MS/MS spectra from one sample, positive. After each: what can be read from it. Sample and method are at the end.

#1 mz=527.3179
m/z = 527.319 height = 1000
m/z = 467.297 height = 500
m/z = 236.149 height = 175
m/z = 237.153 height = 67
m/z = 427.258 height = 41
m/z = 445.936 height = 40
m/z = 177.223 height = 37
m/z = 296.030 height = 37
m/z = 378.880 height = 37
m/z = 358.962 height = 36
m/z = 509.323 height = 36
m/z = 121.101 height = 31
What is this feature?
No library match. No confident formula. Neutral losses: C2H4O2 to 467.297. Eluted at 276 s.

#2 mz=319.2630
m/z = 319.262 height = 1000 annotation = C21H35O2+ precursor
m/z = 93.070 height = 484 annotation = C7H9+
m/z = 121.101 height = 423
m/z = 107.085 height = 404 annotation = C8H11+
m/z = 81.070 height = 396 annotation = C6H9+
m/z = 95.086 height = 320 annotation = C7H11+
m/z = 67.055 height = 280 annotation = C5H7+
m/z = 79.054 height = 247 annotation = C6H7+
m/z = 135.117 height = 233
m/z = 301.071 height = 224
m/z = 109.101 height = 216 annotation = C8H13+
m/z = 149.132 height = 215 annotation = C11H17+
m/z = 163.148 height = 169 annotation = C12H19+
m/z = 91.054 height = 167 annotation = C7H7+
Best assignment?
Tentatively the lipid FA 20:3;O methyl ester (C21H36O3, [M+H-H2O]+). Eluted at 277 s.

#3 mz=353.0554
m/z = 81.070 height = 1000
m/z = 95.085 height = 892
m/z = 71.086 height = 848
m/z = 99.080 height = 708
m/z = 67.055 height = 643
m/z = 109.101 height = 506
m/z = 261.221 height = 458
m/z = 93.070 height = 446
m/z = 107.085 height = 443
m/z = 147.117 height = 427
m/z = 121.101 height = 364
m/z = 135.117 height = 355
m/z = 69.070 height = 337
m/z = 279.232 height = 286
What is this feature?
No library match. Ranked ion formulas (unconfirmed): C12H19O8P2+ (score 0.11, explains 91%). By mass alone: 109.101 C8H13+, 107.085 C8H11+, 99.080 C6H11O+, 95.085 C7H11+, 93.070 C7H9+, 81.070 C6H9+, 71.086 C5H11+, 69.070 C5H9+, 67.055 C5H7+. Eluted at 280 s.

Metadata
Source given for the study: environmental samples
Acquired on: Q Exactive
Study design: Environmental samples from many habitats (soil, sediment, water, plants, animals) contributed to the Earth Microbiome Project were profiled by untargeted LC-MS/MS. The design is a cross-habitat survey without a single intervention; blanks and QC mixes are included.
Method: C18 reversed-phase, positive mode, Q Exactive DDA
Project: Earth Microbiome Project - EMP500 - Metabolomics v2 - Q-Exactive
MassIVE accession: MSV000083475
